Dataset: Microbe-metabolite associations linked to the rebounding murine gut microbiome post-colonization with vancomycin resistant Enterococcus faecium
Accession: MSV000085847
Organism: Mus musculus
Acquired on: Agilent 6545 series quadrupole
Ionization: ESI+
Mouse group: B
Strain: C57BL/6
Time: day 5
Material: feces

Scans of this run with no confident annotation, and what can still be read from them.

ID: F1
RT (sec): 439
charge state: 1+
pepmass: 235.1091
42.0339 = 314 "C2H4N+"
45.0329 = 338 "C2H5O+"
55.0160 = 221
55.0542 = 239 "C4H7+"
66.0313 = 196
70.0636 = 229
75.0617 = 247
76.0200 = 174
77.0363 = 215
78.0309 = 173
81.0429 = 258
81.0695 = 360 "C6H9+"
91.0540 = 454 "C7H7+"
94.0641 = 272 "C6H8N+"
103.0520 = 198
105.0688 = 421 "C8H9+"
107.0481 = 181 "C7H7O+"
108.0658 = 211 "C3H10NO3+"
116.0507 = 672
118.0647 = 1000 "C8H8N+"
125.1025 = 167
130.0616 = 192
131.0588 = 214
132.0781 = 255
134.0694 = 211
138.0505 = 184
140.0483 = 206
145.0748 = 512 "C9H9N2+ (C3H6O3 lost)"
147.0532 = 190
147.0922 = 427 "C9H11N2+ (C3H4O3 lost)"
148.0625 = 234 "C8H8N2O+•"
152.0730 = 288
161.0735 = 184
173.0699 = 179 "C10H9N2O+ (C2H6O2 lost)"
176.0735 = 199
206.0810 = 193 "C11H12NO3+ (CH3N lost)"
-> C12H15N2O3+; most likely C12H14N2O3 as [M+H]+. No structure assigned.

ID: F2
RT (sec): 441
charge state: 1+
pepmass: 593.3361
180.1016 = 109 "C10H14NO2+"
285.1593 = 69 "C17H21N2O2+"
343.1648 = 543 "C19H23N2O4+"
344.1722 = 1000 "C19H24N2O4+•"
345.1758 = 48
468.2490 = 93 "C26H34N3O5+"
-> C33H45N4O6+; most likely C33H44N4O6 as [M+H]+. No structure assigned. Likely class: Tetrapyrroles and derivatives.
Chance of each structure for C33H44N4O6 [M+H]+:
CCC1=C(C)C(Cc2[nH]c(C=C3N=C(CC4NC(=O)C(C)C4CC)C(C)=C3CCC(=O)O)c(CCC(=O)O)c2C)NC1=O (in silico): 0.16
none of these: 0.84

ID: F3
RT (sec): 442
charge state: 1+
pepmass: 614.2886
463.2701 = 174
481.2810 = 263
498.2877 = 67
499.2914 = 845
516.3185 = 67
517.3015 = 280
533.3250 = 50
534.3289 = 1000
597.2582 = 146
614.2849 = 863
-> Best ion formula, uncertain: C26H49N2O10S2+. What was isolated is the M+1 isotope of that ion.

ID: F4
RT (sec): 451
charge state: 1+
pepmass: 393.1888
43.0176 = 93 "C2H3O+"
44.0493 = 77 "C2H6N+"
56.0490 = 60 "C3H6N+"
60.0441 = 183 "C2H6NO+"
70.0647 = 66 "C4H8N+"
72.0441 = 373 "C3H6NO+"
82.0647 = 57 "C5H8N+"
83.0490 = 126 "C5H7O+"
84.0442 = 292 "C4H6NO+"
85.0281 = 83 "C4H5O2+"
86.0599 = 454 "C4H8NO+"
100.0756 = 55 "C5H10NO+"
110.0598 = 299 "C6H8NO+"
111.0441 = 354 "C6H7O2+"
126.0542 = 63 "C6H8NO2+"
128.0706 = 1000 "C6H10NO2+"
129.0544 = 40 "C6H9O3+"
146.0808 = 435 "C6H12NO3+"
152.0701 = 81 "C8H10NO2+"
170.0807 = 159 "C8H12NO3+"
188.0920 = 200 "C8H14NO4+"
-> C16H29N2O9+; most likely C16H28N2O9 as [M+H]+. No structure assigned. Likely class: Organooxygen compounds.
Chance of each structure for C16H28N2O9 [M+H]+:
CC(=O)NC1C(O)C(C)OC(OC2C(O)C(C)OC(O)C2NC(C)=O)C1O (in silico): 0.08
CC(=O)NC1C(C)OC(OC2C(O)C(O)OC(C)C2NC(C)=O)C(O)C1O: 0.06
none of these: 0.86

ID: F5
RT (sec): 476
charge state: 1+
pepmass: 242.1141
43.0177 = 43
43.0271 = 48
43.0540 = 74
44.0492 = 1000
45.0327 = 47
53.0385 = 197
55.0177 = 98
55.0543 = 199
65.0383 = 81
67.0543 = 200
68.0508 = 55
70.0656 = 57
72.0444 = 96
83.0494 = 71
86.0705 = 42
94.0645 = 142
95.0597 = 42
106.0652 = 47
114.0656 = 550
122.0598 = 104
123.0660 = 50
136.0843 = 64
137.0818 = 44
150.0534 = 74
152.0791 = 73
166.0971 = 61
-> By mass alone: 166.0971 C8H12N3O+, 122.0598 C7H8NO+, 114.0656 C4H8N3O+, 94.0645 C6H8N+, 83.0494 C5H7O+, 72.0444 C3H6NO+, 67.0543 C5H7+, 65.0383 C5H5+, 55.0543 C4H7+, 55.0177 C3H3O+, 53.0385 C4H5+, 44.0492 C2H6N+, 43.0540 C3H7+.

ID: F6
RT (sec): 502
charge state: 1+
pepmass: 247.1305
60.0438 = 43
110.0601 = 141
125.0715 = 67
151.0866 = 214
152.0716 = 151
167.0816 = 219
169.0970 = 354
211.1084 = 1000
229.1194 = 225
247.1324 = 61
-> C10H19N2O5+; most likely C10H18N2O5 as [M+H]+. No structure assigned.

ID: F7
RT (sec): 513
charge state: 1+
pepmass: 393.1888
60.0444 = 40 "C2H6NO+"
111.0432 = 73 "C6H7O2+"
128.0704 = 241 "C6H10NO2+"
146.0812 = 55 "C6H12NO3+"
170.0814 = 354 "C8H12NO3+"
188.0914 = 1000 "C8H14NO4+"
-> C16H29N2O9+; most likely C16H28N2O9 as [M+H]+. No structure assigned. Likely class: Organooxygen compounds.
Chance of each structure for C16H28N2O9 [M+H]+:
CC(=O)NC1C(O)C(C)OC(OC2C(O)C(C)OC(O)C2NC(C)=O)C1O (in silico): 0.11
alpha-FucpNAc-(1->3)-FucpNAc, CC(=O)NC1C(OC2C(O)C(C)OC(O)C2NC(C)=O)OC(C)C(O)C1O: 0.03
none of these: 0.86

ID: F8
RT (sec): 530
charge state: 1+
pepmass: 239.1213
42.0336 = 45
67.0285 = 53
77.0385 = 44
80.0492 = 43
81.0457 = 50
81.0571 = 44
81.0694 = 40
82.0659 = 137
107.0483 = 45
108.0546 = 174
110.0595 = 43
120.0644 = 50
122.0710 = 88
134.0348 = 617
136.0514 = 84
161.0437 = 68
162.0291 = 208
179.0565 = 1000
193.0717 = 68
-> By mass alone: 67.0285 C3H3N2+.

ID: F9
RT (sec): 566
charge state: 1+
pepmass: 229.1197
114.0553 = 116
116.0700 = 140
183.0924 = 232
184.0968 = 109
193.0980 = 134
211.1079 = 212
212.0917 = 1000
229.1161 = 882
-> Losses from the precursor: NH3 to 212.0917, H2O to 211.1079, 2 H2O to 193.0980. Ranked ion formulas (unconfirmed): C10H17N2O4+, score 0.97. Top candidate: [M+H]+ of C10H16N2O4. Assuming C10H17N2O4+: fragments: 212.0917 C10H14NO4+, 211.1079 C10H15N2O3+, 116.0700 C5H10NO2+, 114.0553 C5H8NO2+.

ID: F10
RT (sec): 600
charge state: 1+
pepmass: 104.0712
43.0180 = 311 "C2H3O+ (C2H7NO lost)"
44.0135 = 267 "CH2NO+ (C3H8O lost)"
45.0328 = 815 "C2H5O+ (C2H5NO lost)"
51.0228 = 59 "C4H3+ (2 H2O + NH3 lost)"
55.0544 = 146
57.0328 = 1000 "C3H5O+ (CH5NO lost)"
58.0646 = 485 "C3H8N+ (CH2O2 lost)"
59.0472 = 50
60.0797 = 53 "C3H10N+ (CO2 lost)"
61.0103 = 143
75.0410 = 102
77.0384 = 154
87.0402 = 106
-> Likely 3-aminoisobutanoic acid, CC(CN)C(=O)O or a close isomer (C4H9NO2, [M+H]+). Likely class: Carboxylic acids and derivatives.
Chance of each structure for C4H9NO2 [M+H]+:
3-aminoisobutanoic acid, CC(CN)C(=O)O: 0.44
none of these: 0.56

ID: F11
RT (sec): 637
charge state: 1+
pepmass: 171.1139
108.0801 = 137 "C7H10N+ (CH5NO2 lost)"
125.1070 = 1000 "C7H13N2+ (CH2O2 lost)"
154.0864 = 105 "C8H12NO2+ (NH3 lost)"
171.1122 = 190 "precursor"
-> C8H15N2O2+; most likely C8H14N2O2 as [M+H]+. No structure assigned. Likely class: Carboxylic acids and derivatives.

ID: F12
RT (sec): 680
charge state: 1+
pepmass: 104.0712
57.0333 = 524 "C3H5O+ (CH5NO lost)"
58.0653 = 134 "C3H8N+ (CH2O2 lost)"
73.0657 = 42
86.0597 = 1000 "C4H8NO+ (H2O lost)"
104.0695 = 326 "precursor"
-> Tentatively 3-aminoisobutanoic acid, CC(CN)C(=O)O or a related isomer (C4H9NO2, [M+H]+).
Chance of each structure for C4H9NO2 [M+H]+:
3-aminoisobutanoic acid, CC(CN)C(=O)O: 0.40
none of these: 0.60

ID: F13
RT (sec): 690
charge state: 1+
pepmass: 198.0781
70.0654 = 54 "C4H8N+"
110.0707 = 47
116.0689 = 24
124.0755 = 21 "C7H10NO+ (C2H2O3 lost)"
136.0401 = 23 "C7H6NO2+ (C2H6O2 lost)"
150.0544 = 23 "C8H8NO2+ (CH4O2 lost)"
152.0777 = 55
154.0499 = 406 "C7H8NO3+ (C2H4O lost)"
156.0772 = 17
163.0868 = 21
170.0804 = 31 "C8H12NO3+ (CO lost)"
180.0660 = 117 "C9H10NO3+ (H2O lost)"
181.0966 = 28
198.0768 = 1000 "precursor"
-> Composition C9H12NO4+; not identified further. This scan alone may not settle the call.
Chance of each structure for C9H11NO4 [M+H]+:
alapyridaine, CC(C(=O)[O-])[n+]1cc(O)ccc1CO: 0.10
CC(O)C(C(=O)O)n1ccc(=O)cc1 (in silico): 0.03
none of these: 0.87

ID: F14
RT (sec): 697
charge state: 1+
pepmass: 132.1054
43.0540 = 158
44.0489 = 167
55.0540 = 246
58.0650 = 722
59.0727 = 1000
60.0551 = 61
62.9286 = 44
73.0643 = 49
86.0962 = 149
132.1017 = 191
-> No annotation.

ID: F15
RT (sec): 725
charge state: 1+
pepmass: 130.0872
41.0379 = 66 "C3H5+ (C3H7NO2 lost)"
42.0336 = 1000 "C2H4N+ (C4H8O2 lost)"
44.0493 = 70 "C2H6N+ (C4H6O2 lost)"
67.0413 = 50
82.0650 = 222 "C5H8N+ (CH4O2 lost)"
84.0806 = 790 "C5H10N+ (CH2O2 lost)"
-> [M+H]+ of C6H11NO2; best candidate, uncertain: N-Methyl-L-proline, CN1CCCC1C(=O)O.
Chance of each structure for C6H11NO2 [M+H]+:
N-Methyl-L-proline, CN1CCCC1C(=O)O: 0.54
none of these: 0.46

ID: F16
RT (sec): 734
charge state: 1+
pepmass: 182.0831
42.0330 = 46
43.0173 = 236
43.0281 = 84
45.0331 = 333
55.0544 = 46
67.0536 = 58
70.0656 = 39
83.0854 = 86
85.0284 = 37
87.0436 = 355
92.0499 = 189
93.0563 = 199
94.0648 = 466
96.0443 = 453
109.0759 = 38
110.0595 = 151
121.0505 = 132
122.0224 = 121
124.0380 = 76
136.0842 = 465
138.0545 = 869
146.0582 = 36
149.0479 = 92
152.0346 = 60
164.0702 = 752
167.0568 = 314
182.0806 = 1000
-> Losses from the precursor: H2O to 164.0702. By mass alone: 55.0544 C4H7+, 45.0331 C2H5O+.
